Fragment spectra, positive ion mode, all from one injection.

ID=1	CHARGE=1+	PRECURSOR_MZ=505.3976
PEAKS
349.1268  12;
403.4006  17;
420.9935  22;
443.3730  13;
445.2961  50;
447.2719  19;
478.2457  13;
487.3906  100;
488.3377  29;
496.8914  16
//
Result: Ion formula probably C30H53N2O4+. Retention time: 85.7 min.

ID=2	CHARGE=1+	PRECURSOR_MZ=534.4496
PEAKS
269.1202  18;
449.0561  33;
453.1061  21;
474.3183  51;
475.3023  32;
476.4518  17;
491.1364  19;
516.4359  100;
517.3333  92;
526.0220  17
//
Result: Ion formula probably C33H60NO4+. Retention time: 85.8 min.

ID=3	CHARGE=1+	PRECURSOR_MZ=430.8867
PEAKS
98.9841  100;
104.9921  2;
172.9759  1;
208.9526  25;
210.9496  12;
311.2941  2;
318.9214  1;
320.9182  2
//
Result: Reads as inorganic or metal-containing ion. Retention time: 85.8 min.

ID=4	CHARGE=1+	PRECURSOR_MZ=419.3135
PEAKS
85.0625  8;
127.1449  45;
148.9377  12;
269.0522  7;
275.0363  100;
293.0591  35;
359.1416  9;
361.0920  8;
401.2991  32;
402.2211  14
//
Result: Ion formula probably C26H43O4+. Much of the strong signal is not assigned to this ion. Retention time: 85.9 min.

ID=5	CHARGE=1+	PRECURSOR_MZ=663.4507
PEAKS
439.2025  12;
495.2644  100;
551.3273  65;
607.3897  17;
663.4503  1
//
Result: Likely Tris(2,4-di-tert-butylphenyl)phosphate, CC(C)(C)c1ccc(OP(=O)(Oc2ccc(C(C)(C)C)cc2C(C)(C)C)Oc2ccc(C(C)(C)C)cc2C(C)(C)C)c(C(C)(C)C)c1 (C42H63O4P, [M+H]+). Retention time: 86.0 min.
Fragment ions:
  439.2025 = C26H32O4P+
  495.2644 = C30H40O4P+ (C12H24 lost)
  551.3273 = C34H48O4P+ (C8H16 lost)
  607.3897 = C38H56O4P+ (C4H8 lost)
  663.4503 = C42H64O4P+ (precursor)
Ranked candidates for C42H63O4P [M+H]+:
  Tris(2,4-di-tert-butylphenyl)phosphate, CC(C)(C)c1ccc(OP(=O)(Oc2ccc(C(C)(C)C)cc2C(C)(C)C)Oc2ccc(C(C)(C)C)cc2C(C)(C)C)c(C(C)(C)C)c1 (80%)
  tris(3,5-ditert-butylphenyl) phosphate, CC(C)(C)c1cc(OP(=O)(Oc2cc(C(C)(C)C)cc(C(C)(C)C)c2)Oc2cc(C(C)(C)C)cc(C(C)(C)C)c2)cc(C(C)(C)C)c1 (4%)
  something else (16%)

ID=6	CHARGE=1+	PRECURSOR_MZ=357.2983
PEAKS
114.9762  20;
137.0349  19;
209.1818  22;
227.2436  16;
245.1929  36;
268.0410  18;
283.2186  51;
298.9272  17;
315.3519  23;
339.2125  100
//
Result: Ion formula probably C21H41O4+. A better scan would help confirm this. Much of the strong signal is not assigned to this ion. Retention time: 86.0 min.

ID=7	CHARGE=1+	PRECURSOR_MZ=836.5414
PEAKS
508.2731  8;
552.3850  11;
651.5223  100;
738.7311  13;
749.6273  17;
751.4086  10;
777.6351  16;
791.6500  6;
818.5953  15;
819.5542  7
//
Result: Ion formula probably C46H79NO10P+. A better scan would help confirm this. Retention time: 86.1 min.

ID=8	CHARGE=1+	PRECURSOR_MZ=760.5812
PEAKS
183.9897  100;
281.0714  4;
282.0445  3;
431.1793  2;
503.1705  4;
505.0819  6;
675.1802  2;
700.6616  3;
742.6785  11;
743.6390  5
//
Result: The ion is C42H83NO8P+. A better scan would help confirm this. Much of the strong signal is not assigned to this ion. Retention time: 86.2 min.

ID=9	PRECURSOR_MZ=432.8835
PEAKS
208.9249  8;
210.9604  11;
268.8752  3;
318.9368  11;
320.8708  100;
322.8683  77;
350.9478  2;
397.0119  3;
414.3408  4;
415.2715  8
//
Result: Reads as inorganic or metal-containing ion. A better scan would help confirm this. Retention time: 86.2 min.

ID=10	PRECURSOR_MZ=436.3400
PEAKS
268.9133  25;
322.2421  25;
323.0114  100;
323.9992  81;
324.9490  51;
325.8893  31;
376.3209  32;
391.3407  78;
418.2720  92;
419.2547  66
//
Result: Ion formula probably C26H46NO4+. Much of the strong signal is not assigned to this ion. Retention time: 86.2 min.

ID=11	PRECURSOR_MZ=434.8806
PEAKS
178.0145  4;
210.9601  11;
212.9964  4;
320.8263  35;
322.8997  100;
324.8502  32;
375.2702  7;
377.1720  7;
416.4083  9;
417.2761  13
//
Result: Reads as inorganic or metal-containing ion. A better scan would help confirm this. Retention time: 86.2 min.

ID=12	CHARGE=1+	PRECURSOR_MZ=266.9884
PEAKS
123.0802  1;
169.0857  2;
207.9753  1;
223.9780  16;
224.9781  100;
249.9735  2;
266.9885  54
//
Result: Reads as inorganic or metal-containing ion. Retention time: 86.3 min.

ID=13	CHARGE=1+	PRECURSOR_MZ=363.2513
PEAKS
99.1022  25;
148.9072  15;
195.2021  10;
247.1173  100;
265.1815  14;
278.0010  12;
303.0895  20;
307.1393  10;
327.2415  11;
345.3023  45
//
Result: Ion formula probably C22H35O4+. A better scan would help confirm this. Much of the strong signal is not assigned to this ion. Retention time: 86.4 min.

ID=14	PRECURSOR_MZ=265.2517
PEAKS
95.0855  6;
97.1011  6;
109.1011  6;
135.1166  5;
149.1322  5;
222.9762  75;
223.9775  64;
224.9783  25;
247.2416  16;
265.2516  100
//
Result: The ion is C18H33O+. Retention time: 86.4 min.

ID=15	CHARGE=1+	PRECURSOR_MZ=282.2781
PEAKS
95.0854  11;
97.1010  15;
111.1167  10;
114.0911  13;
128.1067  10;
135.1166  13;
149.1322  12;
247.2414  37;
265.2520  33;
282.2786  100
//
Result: A weak lead: FA 18:1 amide, C18H35NO, [M+H]+. Retention time: 86.4 min.
Fragment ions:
  95.0854 = C7H11+ (C11H25NO lost)
  97.1010 = C7H13+ (C11H23NO lost)
  111.1167 = C8H15+ (C10H21NO lost)
  114.0911 = C6H12NO+ (C12H24 lost)
  128.1067 = C7H14NO+ (C11H22 lost)
  135.1166 = C10H15+ (C8H21NO lost)
  149.1322 = C11H17+ (C7H19NO lost)
  247.2414 = C18H31+ (H2O + NH3 lost)
  265.2520 = C18H33O+ (NH3 lost)
  282.2786 = C18H36NO+ (precursor)

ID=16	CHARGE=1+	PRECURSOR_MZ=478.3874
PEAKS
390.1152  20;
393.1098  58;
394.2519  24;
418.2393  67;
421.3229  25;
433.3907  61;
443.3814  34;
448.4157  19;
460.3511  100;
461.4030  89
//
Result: Ion formula probably C29H52NO4+. A better scan would help confirm this. Retention time: 86.4 min.

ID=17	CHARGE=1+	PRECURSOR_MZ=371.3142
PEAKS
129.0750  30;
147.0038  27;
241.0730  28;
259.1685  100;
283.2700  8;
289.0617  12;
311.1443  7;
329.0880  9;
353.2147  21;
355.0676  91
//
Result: The ion is C22H43O4+. A better scan would help confirm this. Much of the strong signal is not assigned to this ion. Retention time: 86.5 min.

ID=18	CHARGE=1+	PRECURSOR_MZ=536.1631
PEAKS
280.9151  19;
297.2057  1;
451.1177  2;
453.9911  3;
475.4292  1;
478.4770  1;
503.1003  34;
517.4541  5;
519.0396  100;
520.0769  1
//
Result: Reads as siloxane background ion. A better scan would help confirm this. Retention time: 86.5 min.

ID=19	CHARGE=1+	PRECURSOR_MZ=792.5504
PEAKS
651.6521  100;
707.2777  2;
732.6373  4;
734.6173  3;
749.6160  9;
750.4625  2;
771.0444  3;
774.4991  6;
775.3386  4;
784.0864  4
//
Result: Ion formula probably C45H79NO8P+. Much of the strong signal is not assigned to this ion. Retention time: 86.6 min.

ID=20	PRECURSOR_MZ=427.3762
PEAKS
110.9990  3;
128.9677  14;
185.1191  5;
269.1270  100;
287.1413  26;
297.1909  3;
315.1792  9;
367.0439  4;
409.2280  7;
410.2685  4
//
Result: The ion is C26H51O4+. A better scan would help confirm this. Much of the strong signal is not assigned to this ion. Retention time: 86.7 min.

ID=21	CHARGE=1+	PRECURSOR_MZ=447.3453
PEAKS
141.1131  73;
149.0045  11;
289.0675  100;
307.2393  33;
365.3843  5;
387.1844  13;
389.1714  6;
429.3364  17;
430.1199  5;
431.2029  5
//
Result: Ion formula probably C28H47O4+. Much of the strong signal is not assigned to this ion. Retention time: 86.7 min.

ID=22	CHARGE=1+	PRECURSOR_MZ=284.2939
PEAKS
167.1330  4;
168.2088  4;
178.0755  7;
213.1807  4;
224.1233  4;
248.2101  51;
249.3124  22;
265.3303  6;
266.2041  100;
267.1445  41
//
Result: Ion formula probably C18H38NO+. Retention time: 86.7 min.

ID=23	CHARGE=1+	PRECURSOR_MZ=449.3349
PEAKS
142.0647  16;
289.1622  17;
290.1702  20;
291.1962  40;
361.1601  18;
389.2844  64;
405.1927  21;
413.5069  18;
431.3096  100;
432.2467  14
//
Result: Ion formula probably C26H45N2O4+. A better scan would help confirm this. Retention time: 86.8 min.

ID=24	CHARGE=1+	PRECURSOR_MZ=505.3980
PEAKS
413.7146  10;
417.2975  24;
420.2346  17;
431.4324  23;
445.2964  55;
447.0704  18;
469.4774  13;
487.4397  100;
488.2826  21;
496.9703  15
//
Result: Ion formula probably C30H53N2O4+. A better scan would help confirm this. Retention time: 86.8 min.

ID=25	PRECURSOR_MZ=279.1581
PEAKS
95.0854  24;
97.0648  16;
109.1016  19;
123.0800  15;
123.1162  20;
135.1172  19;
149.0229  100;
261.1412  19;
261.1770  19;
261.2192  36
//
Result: Ion C16H23O4+, likely [M+H]+ of C16H22O4; structure open. Likely class: Benzene and substituted derivatives. A better scan would help confirm this. Retention time: 86.8 min.
Fragment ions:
  95.0854 = C7H11+ (C9H12O4 lost)
  97.0648 = C6H9O+ (C10H14O3 lost)
  109.1016 = C8H13+ (C8H10O4 lost)
  123.0800 = C8H11O+ (C8H12O3 lost)
  123.1162 = C9H15+ (C7H8O4 lost)
  135.1172 = C10H15+ (C6H8O4 lost)
  149.0229 = C8H5O3+ (C8H18O lost)
Ranked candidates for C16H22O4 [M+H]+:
  Dibutyl phthalate, CCCCOC(=O)c1ccccc1C(=O)OCCCC (30%)
  Diisobutyl phthalate, CC(C)COC(=O)c1ccccc1C(=O)OCC(C)C (6%)
  something else (64%)

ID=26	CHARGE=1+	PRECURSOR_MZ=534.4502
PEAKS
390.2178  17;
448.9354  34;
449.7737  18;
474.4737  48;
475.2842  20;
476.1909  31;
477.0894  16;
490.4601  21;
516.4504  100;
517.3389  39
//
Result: Ion formula probably C33H60NO4+. A better scan would help confirm this. Retention time: 86.9 min.

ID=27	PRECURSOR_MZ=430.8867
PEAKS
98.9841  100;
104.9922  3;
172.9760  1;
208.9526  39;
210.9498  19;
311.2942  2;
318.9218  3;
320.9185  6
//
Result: Reads as inorganic or metal-containing ion. Retention time: 87.0 min.

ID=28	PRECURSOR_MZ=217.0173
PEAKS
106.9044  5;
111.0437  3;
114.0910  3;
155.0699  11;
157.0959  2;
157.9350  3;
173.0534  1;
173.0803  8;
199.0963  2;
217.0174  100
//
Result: Low-mass fragments fit 111.0437 C6H7O2+. Formula: undetermined. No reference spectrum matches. Retention time: 87.0 min.

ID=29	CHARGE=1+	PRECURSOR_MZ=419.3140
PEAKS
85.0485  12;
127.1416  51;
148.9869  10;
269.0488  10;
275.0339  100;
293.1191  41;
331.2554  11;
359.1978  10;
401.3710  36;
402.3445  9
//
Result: Ion formula probably C26H43O4+. A better scan would help confirm this. Much of the strong signal is not assigned to this ion. Retention time: 87.0 min.

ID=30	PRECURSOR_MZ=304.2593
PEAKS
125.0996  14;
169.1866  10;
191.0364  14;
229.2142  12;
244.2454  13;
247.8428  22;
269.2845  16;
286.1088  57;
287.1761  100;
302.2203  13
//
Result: The ion is C18H35NNaO+. Another ion of the same compound would help confirm this. Much of the strong signal is not assigned to this ion. Retention time: 87.2 min.

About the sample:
Organism or sample type: Mus musculus
Instrument: LTQ Orbitrap Velos
Study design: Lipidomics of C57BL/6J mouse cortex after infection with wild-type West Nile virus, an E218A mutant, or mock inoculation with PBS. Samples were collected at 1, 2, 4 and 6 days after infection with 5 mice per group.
Sample: method: LC-MS/MS lipidomics, positive mode, C18 150 mm; time: 4 days; material: brain cortex; treatment: wild-type West Nile virus; extract: MPLEx chloroform/methanol, lipid phase; strain: C57BL/6J
Project: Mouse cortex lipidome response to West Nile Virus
